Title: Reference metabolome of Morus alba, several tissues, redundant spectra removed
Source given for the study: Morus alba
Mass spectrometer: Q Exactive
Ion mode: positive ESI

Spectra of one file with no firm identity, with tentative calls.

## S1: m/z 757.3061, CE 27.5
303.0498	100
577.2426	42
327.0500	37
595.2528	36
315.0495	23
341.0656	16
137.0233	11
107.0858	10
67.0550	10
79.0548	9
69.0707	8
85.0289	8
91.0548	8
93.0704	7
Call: Ion C39H49O15+, likely [M+H]+ of C39H48O15; structure open. (p = 0.77).
Assigned peaks: 67.0550 C5H7+; 69.0707 C5H9+; 79.0548 C6H7+; 85.0289 C4H5O2+; 91.0548 C7H7+; 93.0704 C7H9+; 107.0858 C8H11+; 137.0233 C7H5O3+; 303.0498 C15H11O7+; 315.0495 C16H11O7+; 327.0500 C17H11O7+; 341.0656 C18H13O7+; 577.2426 C33H37O9+ (C6H12O6 lost); 595.2528 C33H39O10+ (C6H10O5 lost)

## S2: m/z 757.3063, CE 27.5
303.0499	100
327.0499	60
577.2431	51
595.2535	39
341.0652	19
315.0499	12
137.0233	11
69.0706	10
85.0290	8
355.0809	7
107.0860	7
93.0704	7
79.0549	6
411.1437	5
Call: Ion C39H49O15+, likely [M+H]+ of C39H48O15; structure open. (p = 0.76).
Assigned peaks: 69.0706 C5H9+; 79.0549 C6H7+; 85.0290 C4H5O2+; 93.0704 C7H9+; 107.0860 C8H11+; 137.0233 C7H5O3+; 303.0499 C15H11O7+; 315.0499 C16H11O7+; 327.0499 C17H11O7+; 341.0652 C18H13O7+; 355.0809 C19H15O7+; 411.1437 C23H23O7+; 577.2431 C33H37O9+ (C6H12O6 lost); 595.2535 C33H39O10+ (C6H10O5 lost)

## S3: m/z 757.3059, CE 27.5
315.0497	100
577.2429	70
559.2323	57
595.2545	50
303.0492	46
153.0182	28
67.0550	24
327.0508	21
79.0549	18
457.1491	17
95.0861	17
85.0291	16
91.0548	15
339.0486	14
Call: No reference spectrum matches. No formula scored well. Precursor loses C6H10O5 to 595.2545, C6H12O6 to 577.2429. By mass alone: 95.0861 C7H11+, 91.0548 C7H7+. Commonly read as 91.0548 (benzyl or tropylium), though other structures fit.

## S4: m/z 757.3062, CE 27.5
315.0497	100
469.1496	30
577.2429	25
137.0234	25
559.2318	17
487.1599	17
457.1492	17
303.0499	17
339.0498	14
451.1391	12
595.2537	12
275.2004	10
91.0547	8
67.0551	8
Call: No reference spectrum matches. Ranked ion formulas (unconfirmed): C39H49O15+ (93% of fragment height). Top candidate: [M+H]+ of C39H48O15. Under C39H49O15+: fragment formulas: 595.2537 C33H39O10+, 577.2429 C33H37O9+, 559.2318 C33H35O8+, 487.1599 C25H27O10+, 469.1496 C25H25O9+, 457.1492 C24H25O9+, 451.1391 C25H23O8+, 339.0498 C18H11O7+, 315.0497 C16H11O7+, 303.0499 C15H11O7+, 275.2004 C18H27O2+, 137.0234 C7H5O3+, 91.0547 C7H7+, 67.0551 C5H7+. Precursor loses C6H10O5 to 595.2537, C6H12O6 to 577.2429.

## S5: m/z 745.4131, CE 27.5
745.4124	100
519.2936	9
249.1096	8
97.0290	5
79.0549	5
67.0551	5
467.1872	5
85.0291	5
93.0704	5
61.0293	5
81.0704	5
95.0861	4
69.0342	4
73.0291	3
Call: Ion C39H62NaO12+, likely [M+Na]+ of C39H62O12; structure open. (p = 0.78).
Assigned peaks: 61.0293 C2H5O2+; 67.0551 C5H7+; 69.0342 C4H5O+; 73.0291 C3H5O2+; 79.0549 C6H7+; 81.0704 C6H9+; 85.0291 C4H5O2+; 93.0704 C7H9+; 95.0861 C7H11+; 97.0290 C5H5O2+; 249.1096 C12H18NaO4+; 519.2936 C27H44NaO8+; 745.4124 C39H62NaO12+ precursor

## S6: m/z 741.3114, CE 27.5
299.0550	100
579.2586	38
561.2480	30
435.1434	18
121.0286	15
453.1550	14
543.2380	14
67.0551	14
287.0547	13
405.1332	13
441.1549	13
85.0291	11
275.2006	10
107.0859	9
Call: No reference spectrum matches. Ranked ion formulas (unconfirmed): C39H49O14+ (84% of fragment height). Top candidate: [M+H]+ of C39H48O14. Under C39H49O14+: peaks explained: 579.2586 C33H39O9+, 561.2480 C33H37O8+, 543.2380 C33H35O7+, 453.1550 C25H25O8+, 441.1549 C24H25O8+, 435.1434 C25H23O7+, 405.1332 C24H21O6+, 299.0550 C16H11O6+, 287.0547 C15H11O6+, 275.2006 C18H27O2+, 121.0286 C7H5O2+, 107.0859 C8H11+, 85.0291 C4H5O2+, 67.0551 C5H7+. Precursor loses C6H10O5 to 579.2586, C6H12O6 to 561.2480.

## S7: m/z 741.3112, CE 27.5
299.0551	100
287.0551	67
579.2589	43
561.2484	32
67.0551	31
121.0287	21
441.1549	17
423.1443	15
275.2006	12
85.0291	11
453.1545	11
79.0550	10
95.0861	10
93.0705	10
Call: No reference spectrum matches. Ranked ion formulas (unconfirmed): C39H49O14+ (82% of fragment height). Top candidate: [M+H]+ of C39H48O14. Under C39H49O14+: assigned ions: 579.2589 C33H39O9+, 561.2484 C33H37O8+, 453.1545 C25H25O8+, 441.1549 C24H25O8+, 423.1443 C24H23O7+, 299.0551 C16H11O6+, 287.0551 C15H11O6+, 275.2006 C18H27O2+, 121.0287 C7H5O2+, 95.0861 C7H11+, 93.0705 C7H9+, 85.0291 C4H5O2+, 79.0550 C6H7+, 67.0551 C5H7+. Precursor loses C6H10O5 to 579.2589, C6H12O6 to 561.2484.

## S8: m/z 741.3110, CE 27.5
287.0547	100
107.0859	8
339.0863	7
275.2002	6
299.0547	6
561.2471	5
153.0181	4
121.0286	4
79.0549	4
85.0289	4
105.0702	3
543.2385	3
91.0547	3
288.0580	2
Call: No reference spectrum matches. Ranked ion formulas (unconfirmed): C39H49O14+ (85% of fragment height). Top candidate: [M+H]+ of C39H48O14. Under C39H49O14+: assigned ions: 339.0863 C19H15O6+, 299.0547 C16H11O6+, 287.0547 C15H11O6+, 275.2002 C18H27O2+, 153.0181 C7H5O4+, 121.0286 C7H5O2+, 107.0859 C8H11+, 79.0549 C6H7+.

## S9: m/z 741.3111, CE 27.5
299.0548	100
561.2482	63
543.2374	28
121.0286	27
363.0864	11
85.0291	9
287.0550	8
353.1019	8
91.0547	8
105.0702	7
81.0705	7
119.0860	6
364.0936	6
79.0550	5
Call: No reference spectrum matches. Ranked ion formulas (unconfirmed): C39H49O14+ (86% of fragment height). Top candidate: [M+H]+ of C39H48O14. Under C39H49O14+: fragments: 561.2482 C33H37O8+, 543.2374 C33H35O7+, 363.0864 C21H15O6+, 353.1019 C20H17O6+, 299.0548 C16H11O6+, 287.0550 C15H11O6+, 121.0286 C7H5O2+, 119.0860 C9H11+, 105.0702 C8H9+, 91.0547 C7H7+, 85.0291 C4H5O2+, 81.0705 C6H9+, 79.0550 C6H7+. Precursor loses C6H12O6 to 561.2482.

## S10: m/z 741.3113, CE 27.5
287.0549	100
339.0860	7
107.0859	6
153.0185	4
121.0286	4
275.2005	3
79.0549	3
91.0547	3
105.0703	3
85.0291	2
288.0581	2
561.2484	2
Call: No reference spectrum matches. Ranked ion formulas (unconfirmed): C39H49O14+ (79% of fragment height). Top candidate: [M+H]+ of C39H48O14. Under C39H49O14+: fragments: 339.0860 C19H15O6+, 287.0549 C15H11O6+, 107.0859 C8H11+.

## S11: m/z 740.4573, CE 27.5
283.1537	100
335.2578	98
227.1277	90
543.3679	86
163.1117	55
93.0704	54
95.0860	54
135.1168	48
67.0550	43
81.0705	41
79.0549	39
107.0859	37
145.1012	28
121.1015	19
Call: Best ion formula, uncertain: C39H66NO12+. (p = 0.64).
Assigned peaks: 67.0550 C5H7+; 79.0549 C6H7+; 81.0705 C6H9+; 93.0704 C7H9+; 95.0860 C7H11+; 107.0859 C8H11+; 121.1015 C9H13+; 135.1168 C10H15+; 145.1012 C11H13+; 163.1117 C11H15O+; 227.1277 C12H19O4+; 283.1537 C15H23O5+; 335.2578 C21H35O3+; 543.3679 C33H51O6+ (C6H15NO6 lost)

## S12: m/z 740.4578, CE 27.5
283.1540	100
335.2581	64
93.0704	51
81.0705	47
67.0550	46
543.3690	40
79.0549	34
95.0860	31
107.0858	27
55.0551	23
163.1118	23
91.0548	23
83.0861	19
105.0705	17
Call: Best ion formula, uncertain: C39H66NO12+. (p = 0.64).
Assigned peaks: 55.0551 C4H7+; 67.0550 C5H7+; 79.0549 C6H7+; 81.0705 C6H9+; 83.0861 C6H11+; 91.0548 C7H7+; 93.0704 C7H9+; 95.0860 C7H11+; 105.0705 C8H9+; 107.0858 C8H11+; 163.1118 C11H15O+; 283.1540 C15H23O5+; 335.2581 C21H35O3+; 543.3690 C33H51O6+ (C6H15NO6 lost)

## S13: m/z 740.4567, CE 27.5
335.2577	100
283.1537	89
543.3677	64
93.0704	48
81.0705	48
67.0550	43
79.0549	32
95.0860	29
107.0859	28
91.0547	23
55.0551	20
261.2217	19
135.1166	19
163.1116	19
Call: Best ion formula, uncertain: C39H66NO12+. (p = 0.64).
Assigned peaks: 55.0551 C4H7+; 67.0550 C5H7+; 79.0549 C6H7+; 81.0705 C6H9+; 91.0547 C7H7+; 93.0704 C7H9+; 95.0860 C7H11+; 107.0859 C8H11+; 135.1166 C10H15+; 163.1116 C11H15O+; 261.2217 C18H29O+; 283.1537 C15H23O5+; 335.2577 C21H35O3+; 543.3677 C33H51O6+ (C6H15NO6 lost)

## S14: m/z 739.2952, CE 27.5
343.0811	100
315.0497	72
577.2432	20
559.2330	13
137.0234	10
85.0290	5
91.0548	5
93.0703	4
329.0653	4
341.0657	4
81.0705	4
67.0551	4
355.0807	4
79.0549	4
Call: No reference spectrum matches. Ranked ion formulas (unconfirmed): C39H47O14+ (90% of fragment height). Top candidate: [M+H]+ of C39H46O14. Under C39H47O14+: fragment formulas: 577.2432 C33H37O9+, 559.2330 C33H35O8+, 343.0811 C18H15O7+, 329.0653 C17H13O7+, 315.0497 C16H11O7+, 137.0234 C7H5O3+, 93.0703 C7H9+, 91.0548 C7H7+, 85.0290 C4H5O2+. Precursor loses C6H10O5 to 577.2432, C6H12O6 to 559.2330.

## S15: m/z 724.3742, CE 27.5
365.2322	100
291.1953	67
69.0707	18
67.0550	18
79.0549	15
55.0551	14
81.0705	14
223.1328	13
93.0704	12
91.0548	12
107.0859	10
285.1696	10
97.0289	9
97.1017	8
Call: Ion C33H58NO16+, likely [M+NH4]+ of C33H54O16; structure open. (p = 0.77).
Assigned peaks: 55.0551 C4H7+; 67.0550 C5H7+; 69.0707 C5H9+; 79.0549 C6H7+; 81.0705 C6H9+; 91.0548 C7H7+; 93.0704 C7H9+; 97.0289 C5H5O2+; 97.1017 C7H13+; 107.0859 C8H11+; 223.1328 C13H19O3+; 285.1696 C15H25O5+; 291.1953 C18H27O3+; 365.2322 C21H33O5+

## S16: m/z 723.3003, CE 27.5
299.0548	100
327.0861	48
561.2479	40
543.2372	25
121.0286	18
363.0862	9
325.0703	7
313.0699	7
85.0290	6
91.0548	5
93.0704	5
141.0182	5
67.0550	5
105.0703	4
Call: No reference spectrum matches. Ranked ion formulas (unconfirmed): C39H47O13+ (87% of fragment height). Top candidate: [M+H]+ of C39H46O13. Under C39H47O13+: peaks explained: 561.2479 C33H37O8+, 543.2372 C33H35O7+, 363.0862 C21H15O6+, 327.0861 C18H15O6+, 325.0703 C18H13O6+, 299.0548 C16H11O6+, 141.0182 C6H5O4+, 121.0286 C7H5O2+, 105.0703 C8H9+, 93.0704 C7H9+, 91.0548 C7H7+, 85.0290 C4H5O2+, 67.0550 C5H7+. Precursor loses C6H10O5 to 561.2479, C6H12O6 to 543.2372.

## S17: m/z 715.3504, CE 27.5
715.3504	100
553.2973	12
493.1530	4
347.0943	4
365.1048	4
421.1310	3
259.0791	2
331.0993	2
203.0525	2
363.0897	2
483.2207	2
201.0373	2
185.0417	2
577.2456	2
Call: Ion C33H56NaO15+, likely [M+Na]+ of C33H56O15; structure open. (p = 0.93).
Assigned peaks: 185.0417 C6H10NaO5+; 201.0373 C6H10NaO6+; 203.0525 C6H12NaO6+; 259.0791 C9H16NaO7+; 347.0943 C12H20NaO10+; 363.0897 C12H20NaO11+; 421.1310 C15H26NaO12+; 483.2207 C22H36NaO10+; 493.1530 C18H30NaO14+; 715.3504 C33H56NaO15+ precursor

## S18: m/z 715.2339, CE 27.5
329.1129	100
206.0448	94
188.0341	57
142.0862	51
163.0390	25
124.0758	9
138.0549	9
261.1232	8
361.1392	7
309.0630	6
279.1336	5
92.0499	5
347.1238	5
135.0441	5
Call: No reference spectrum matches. Ranked ion formulas (unconfirmed): C34H39N2O15+ (98% of fragment height). By mass alone: 142.0862 C7H12NO2+, 138.0549 C7H8NO2+, 124.0758 C7H10NO+.

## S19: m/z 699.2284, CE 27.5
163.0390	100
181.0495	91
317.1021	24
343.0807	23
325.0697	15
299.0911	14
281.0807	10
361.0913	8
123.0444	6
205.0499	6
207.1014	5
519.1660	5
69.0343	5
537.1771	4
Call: Ion C35H39O15+, likely [M+H]+ of C35H38O15; structure open. (p = 0.85).
Assigned peaks: 69.0343 C4H5O+; 123.0444 C7H7O2+; 163.0390 C9H7O3+; 181.0495 C9H9O4+; 205.0499 C11H9O4+; 207.1014 C12H15O3+; 281.0807 C17H13O4+; 299.0911 C17H15O5+; 317.1021 C17H17O6+; 343.0807 C18H15O7+; 361.0913 C18H17O8+; 519.1660 C29H27O9+ (C6H12O6 lost); 537.1771 C29H29O10+ (C6H10O5 lost)

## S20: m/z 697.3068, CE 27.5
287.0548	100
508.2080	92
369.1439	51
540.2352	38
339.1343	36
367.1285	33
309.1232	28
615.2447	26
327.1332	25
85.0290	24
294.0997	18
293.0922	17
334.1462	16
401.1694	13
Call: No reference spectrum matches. No formula scored well. By mass alone: 85.0290 C4H5O2+.

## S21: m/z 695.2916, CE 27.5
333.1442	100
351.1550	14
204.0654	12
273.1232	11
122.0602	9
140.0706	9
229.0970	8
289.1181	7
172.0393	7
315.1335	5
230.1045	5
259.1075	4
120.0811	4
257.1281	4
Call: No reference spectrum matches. No formula scored well. By mass alone: 140.0706 C7H10NO2+, 122.0602 C7H8NO+.

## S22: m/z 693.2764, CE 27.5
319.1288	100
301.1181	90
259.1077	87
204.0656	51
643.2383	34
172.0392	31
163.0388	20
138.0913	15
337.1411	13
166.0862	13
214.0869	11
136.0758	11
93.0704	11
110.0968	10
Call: Best ion formula, uncertain: C35H41N4O11+. (p = 0.71).
Assigned peaks: 93.0704 C7H9+; 110.0968 C7H12N+; 136.0758 C8H10NO+; 138.0913 C8H12NO+; 163.0388 C9H7O3+; 166.0862 C9H12NO2+; 172.0392 C10H6NO2+; 204.0656 C11H10NO3+; 214.0869 C13H12NO2+; 259.1077 C14H15N2O3+; 301.1181 C16H17N2O4+; 319.1288 C16H19N2O5+

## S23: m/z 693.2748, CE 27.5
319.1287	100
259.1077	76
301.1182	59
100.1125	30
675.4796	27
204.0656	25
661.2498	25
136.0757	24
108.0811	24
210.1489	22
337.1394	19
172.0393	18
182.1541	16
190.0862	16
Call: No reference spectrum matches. No formula scored well. Precursor loses CH4O to 661.2498. By mass alone: 136.0757 C8H10NO+, 108.0811 C7H10N+, 100.1125 C6H14N+. Commonly read as 136.0757 (tyrosine immonium), though other structures fit.

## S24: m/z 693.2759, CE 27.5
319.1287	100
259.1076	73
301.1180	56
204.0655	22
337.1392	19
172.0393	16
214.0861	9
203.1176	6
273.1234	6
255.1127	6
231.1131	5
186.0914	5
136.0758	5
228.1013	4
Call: Best ion formula, uncertain: C35H41N4O11+. (p = 0.71).
Assigned peaks: 136.0758 C8H10NO+; 172.0393 C10H6NO2+; 186.0914 C12H12NO+; 203.1176 C12H15N2O+; 204.0655 C11H10NO3+; 214.0861 C13H12NO2+; 231.1131 C13H15N2O2+; 255.1127 C15H15N2O2+; 259.1076 C14H15N2O3+; 273.1234 C15H17N2O3+; 301.1180 C16H17N2O4+; 319.1287 C16H19N2O5+; 337.1392 C16H21N2O6+

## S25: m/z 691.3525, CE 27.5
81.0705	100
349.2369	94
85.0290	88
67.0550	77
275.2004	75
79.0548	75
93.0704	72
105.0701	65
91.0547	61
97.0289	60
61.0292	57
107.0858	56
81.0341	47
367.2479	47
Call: Best ion formula, uncertain: C33H55O15+. (p = 0.85).
Assigned peaks: 61.0292 C2H5O2+; 67.0550 C5H7+; 79.0548 C6H7+; 81.0341 C5H5O+; 81.0705 C6H9+; 85.0290 C4H5O2+; 91.0547 C7H7+; 93.0704 C7H9+; 97.0289 C5H5O2+; 105.0701 C8H9+; 107.0858 C8H11+; 275.2004 C18H27O2+; 349.2369 C21H33O4+; 367.2479 C21H35O5+

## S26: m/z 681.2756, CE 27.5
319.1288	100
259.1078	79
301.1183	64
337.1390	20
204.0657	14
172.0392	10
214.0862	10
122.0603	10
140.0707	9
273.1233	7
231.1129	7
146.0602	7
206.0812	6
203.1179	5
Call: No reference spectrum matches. No formula scored well. By mass alone: 140.0707 C7H10NO2+, 122.0603 C7H8NO+.

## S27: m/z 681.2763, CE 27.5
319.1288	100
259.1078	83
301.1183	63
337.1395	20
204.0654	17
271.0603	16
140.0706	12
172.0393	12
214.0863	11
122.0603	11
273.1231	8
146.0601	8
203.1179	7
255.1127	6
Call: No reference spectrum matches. Ranked ion formulas (unconfirmed): C34H41N4O11+ (97% of fragment height). By mass alone: 140.0706 C7H10NO2+, 122.0603 C7H8NO+.

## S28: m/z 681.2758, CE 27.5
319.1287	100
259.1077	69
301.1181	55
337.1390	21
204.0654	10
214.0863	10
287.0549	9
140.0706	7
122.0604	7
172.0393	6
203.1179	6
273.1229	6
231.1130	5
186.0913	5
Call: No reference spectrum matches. No formula scored well. By mass alone: 140.0706 C7H10NO2+, 122.0604 C7H8NO+.

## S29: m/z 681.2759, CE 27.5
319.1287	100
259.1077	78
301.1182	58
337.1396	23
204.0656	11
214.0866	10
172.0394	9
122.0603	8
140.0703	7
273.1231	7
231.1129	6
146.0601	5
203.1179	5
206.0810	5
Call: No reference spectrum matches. No formula scored well. By mass alone: 140.0703 C7H10NO2+, 122.0603 C7H8NO+.
